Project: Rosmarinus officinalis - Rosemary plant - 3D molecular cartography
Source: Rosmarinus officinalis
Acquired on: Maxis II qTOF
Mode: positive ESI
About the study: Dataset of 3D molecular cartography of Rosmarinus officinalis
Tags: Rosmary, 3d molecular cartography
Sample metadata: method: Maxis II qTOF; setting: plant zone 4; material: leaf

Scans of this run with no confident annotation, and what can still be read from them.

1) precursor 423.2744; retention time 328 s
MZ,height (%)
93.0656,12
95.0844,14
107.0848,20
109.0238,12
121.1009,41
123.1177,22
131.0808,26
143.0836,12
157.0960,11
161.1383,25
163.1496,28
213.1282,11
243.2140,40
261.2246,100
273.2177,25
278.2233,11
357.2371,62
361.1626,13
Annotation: By mass alone: 161.1383 C6H17N4O+, 131.0808 C5H11N2O2+, 123.1177 C9H15+, 121.1009 C9H13+. No formula scored well. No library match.

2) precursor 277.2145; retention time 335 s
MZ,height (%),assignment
81.0689,9,C6H9+
83.0842,9,C6H11+
93.0679,29,
95.0879,12,
107.0851,14,C8H11+
110.8410,8,
119.0866,9,C9H11+
121.1003,36,C9H13+
135.1137,41,
141.0878,11,C6H14NaO2+
145.0971,15,
147.1132,11,
149.1334,8,C11H17+
163.1477,9,C12H19+
175.1135,10,
235.1724,9,
251.2105,10,
277.2122,100,C16H30NaO2+ (precursor)
Annotation: Tentative composition C16H30NaO2+. Another ion of the same compound would help confirm this.

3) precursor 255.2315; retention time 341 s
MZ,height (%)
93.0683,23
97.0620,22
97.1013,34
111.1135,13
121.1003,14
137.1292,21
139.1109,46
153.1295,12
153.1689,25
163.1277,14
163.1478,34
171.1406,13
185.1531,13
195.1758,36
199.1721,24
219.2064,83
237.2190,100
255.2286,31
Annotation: Composition C16H31O2+; not identified further.

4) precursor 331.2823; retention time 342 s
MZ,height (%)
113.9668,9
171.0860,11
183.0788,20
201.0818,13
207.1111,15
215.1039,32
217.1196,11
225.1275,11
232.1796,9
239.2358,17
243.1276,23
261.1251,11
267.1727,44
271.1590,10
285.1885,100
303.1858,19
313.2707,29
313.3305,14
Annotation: Mass differences fit H2O to 313.2707. No formula scored well. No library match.

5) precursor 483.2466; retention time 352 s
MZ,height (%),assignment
95.0863,14,C7H11+
148.9965,45,C2H7NaO4P+
335.2589,12,C21H35O3+
347.0970,13,
414.1608,8,
483.2435,100,C23H41NaO7P+ (precursor)
Annotation: Tentative composition C23H41NaO7P+. Another ion of the same compound would help confirm this.

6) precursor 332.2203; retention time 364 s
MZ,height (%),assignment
95.0871,26,
181.0626,29,
185.0959,14,C13H13O+
191.1095,37,
205.1228,38,C13H17O2+
211.1107,16,
215.1048,47,C14H15O2+
217.1225,38,C14H17O2+
227.1395,11,
231.1026,56,C14H15O3+
231.1339,13,
241.1199,29,
255.1335,16,
257.1511,18,
287.2011,60,C19H27O2+ loss of CH3NO
297.1833,92,C20H25O2+ loss of H2O + NH3
298.2002,13,
315.1919,100,
Annotation: Tentative composition C20H30NO3+.

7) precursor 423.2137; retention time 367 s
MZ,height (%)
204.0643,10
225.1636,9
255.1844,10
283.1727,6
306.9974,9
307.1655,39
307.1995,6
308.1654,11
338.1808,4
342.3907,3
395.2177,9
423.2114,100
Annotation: Mass differences fit CO to 395.2177. Tentative formulas, best first: C21H31N2O7+ (score 0.10, explains 86%). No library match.

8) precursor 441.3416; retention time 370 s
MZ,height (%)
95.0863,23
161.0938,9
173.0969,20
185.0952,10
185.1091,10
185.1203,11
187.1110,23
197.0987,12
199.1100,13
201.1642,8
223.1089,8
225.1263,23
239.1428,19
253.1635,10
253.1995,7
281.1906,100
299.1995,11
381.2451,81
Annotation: By mass alone: 95.0863 C7H11+. No formula scored well. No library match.

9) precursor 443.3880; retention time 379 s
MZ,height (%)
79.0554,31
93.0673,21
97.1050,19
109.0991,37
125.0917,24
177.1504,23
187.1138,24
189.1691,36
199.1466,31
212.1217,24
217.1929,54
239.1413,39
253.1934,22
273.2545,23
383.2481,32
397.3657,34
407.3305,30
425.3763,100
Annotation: Composition C30H51O2+; not identified further. Much of the strong signal is not assigned to this ion.

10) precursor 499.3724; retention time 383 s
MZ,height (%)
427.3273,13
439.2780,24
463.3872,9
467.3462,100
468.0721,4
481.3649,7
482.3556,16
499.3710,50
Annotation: Mass differences fit CH4O to 467.3462. Tentative formulas, best first: C27H51N2O6+ (score 0.20, explains 54%). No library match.

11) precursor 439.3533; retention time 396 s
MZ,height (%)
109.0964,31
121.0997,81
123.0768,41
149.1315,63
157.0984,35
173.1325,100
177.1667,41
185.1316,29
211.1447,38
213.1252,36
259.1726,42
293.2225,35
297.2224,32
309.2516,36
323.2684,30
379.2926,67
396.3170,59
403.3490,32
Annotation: By mass alone: 173.1325 C13H17+. Tentative formulas, best first: C25H47N2O4+ (score 0.30, explains 54%). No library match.

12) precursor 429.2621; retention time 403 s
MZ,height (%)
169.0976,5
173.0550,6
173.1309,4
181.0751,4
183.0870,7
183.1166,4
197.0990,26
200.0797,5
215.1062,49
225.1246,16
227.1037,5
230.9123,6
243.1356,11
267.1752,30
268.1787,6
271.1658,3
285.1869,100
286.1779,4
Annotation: Tentative composition C26H37O5+. Another ion of the same compound would help confirm this.

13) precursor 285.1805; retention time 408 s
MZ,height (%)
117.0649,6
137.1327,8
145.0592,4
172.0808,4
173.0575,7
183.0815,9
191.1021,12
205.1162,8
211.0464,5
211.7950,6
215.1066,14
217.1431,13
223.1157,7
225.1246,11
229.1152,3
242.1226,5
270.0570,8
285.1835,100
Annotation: By mass alone: 137.1327 C10H17+, 117.0649 C4H9N2O2+. Tentative formulas, best first: C14H25N2O4+ (score 0.09, explains 34%). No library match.

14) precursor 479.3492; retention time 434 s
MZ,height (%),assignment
270.0896,14,
307.1633,100,C16H23N2O4+
307.1956,27,
308.1685,24,
394.1864,17,
479.3563,33,
Annotation: Tentative composition C27H47N2O5+.

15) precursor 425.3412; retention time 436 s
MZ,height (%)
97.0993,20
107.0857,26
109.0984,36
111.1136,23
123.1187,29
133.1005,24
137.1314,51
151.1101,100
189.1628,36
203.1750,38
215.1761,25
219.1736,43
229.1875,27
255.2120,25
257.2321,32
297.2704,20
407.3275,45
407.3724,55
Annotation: Composition C29H45O2+; not identified further.

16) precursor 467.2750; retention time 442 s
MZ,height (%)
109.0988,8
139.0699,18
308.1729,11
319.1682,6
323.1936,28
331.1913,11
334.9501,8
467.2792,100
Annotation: Tentative formulas, best first: C24H39N2O7+ (score 0.12, explains 77%). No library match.

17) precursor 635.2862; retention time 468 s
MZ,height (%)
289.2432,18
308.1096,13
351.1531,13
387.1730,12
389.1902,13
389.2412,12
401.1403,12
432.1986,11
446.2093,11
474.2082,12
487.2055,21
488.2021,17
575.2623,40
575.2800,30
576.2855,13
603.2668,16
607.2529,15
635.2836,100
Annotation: Mass differences fit C2H4 to 607.2529, C2H4O2 to 575.2623. No formula scored well. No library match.

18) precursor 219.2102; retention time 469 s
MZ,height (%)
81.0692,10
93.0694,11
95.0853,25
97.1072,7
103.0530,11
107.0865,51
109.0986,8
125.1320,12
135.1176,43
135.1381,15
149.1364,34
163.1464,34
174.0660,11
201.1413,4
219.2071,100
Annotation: Mass differences fit C4H8 to 163.1464. By mass alone: 135.1176 C10H15+, 125.1320 C9H17+, 107.0865 C8H11+, 95.0853 C7H11+, 93.0694 C7H9+. No formula scored well. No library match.

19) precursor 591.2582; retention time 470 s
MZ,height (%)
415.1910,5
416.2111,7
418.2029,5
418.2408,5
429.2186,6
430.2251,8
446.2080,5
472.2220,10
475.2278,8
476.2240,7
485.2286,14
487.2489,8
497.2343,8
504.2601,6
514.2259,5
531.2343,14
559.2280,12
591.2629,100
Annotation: Mass differences fit C2H4O2 to 531.2343. No formula scored well. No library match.

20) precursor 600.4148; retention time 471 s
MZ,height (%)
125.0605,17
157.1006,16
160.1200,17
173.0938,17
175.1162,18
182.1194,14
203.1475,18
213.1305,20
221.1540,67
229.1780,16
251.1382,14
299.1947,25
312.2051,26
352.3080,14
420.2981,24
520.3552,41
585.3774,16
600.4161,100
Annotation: By mass alone: 157.1006 C12H13+, 125.0605 C7H9O2+. No formula scored well. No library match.

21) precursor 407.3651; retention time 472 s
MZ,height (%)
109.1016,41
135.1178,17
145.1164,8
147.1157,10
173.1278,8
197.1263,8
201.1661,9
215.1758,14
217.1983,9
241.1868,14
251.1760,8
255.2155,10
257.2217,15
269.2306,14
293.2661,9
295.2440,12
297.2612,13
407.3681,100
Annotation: By mass alone: 135.1178 C10H15+, 109.1016 C8H13+. No formula scored well. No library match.

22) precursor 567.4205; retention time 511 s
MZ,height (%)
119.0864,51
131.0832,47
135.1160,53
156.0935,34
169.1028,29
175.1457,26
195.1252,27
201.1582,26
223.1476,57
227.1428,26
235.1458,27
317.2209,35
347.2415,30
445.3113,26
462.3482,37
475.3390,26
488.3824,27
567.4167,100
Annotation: By mass alone: 119.0864 C9H11+. No formula scored well. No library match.

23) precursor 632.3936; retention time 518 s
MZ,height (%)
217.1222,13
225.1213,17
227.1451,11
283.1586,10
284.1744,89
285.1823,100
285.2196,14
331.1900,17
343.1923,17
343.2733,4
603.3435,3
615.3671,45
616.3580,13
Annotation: Mass differences fit NH3 to 615.3671. Tentative formulas, best first: C31H58N3O8S+ (score 0.15, explains 97%). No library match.

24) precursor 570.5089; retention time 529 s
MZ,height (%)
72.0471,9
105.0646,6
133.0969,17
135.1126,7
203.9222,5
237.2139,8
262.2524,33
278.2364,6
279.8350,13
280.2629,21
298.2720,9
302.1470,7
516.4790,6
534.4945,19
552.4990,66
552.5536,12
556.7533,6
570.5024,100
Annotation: Mass differences fit H2O to 552.4990. By mass alone: 105.0646 C3H9N2O2+. No formula scored well. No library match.

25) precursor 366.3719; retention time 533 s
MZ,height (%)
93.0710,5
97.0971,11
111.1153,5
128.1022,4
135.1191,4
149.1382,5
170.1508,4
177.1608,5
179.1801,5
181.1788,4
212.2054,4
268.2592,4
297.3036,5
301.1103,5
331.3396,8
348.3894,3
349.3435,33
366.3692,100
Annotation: Probably FA 24:1 amide, C24H47NO, as [M+H]+.

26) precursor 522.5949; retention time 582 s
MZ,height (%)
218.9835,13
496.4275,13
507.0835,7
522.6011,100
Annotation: Tentative composition C36H76N+.

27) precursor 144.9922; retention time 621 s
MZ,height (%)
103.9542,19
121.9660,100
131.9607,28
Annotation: Likely inorganic or metal-containing ion.
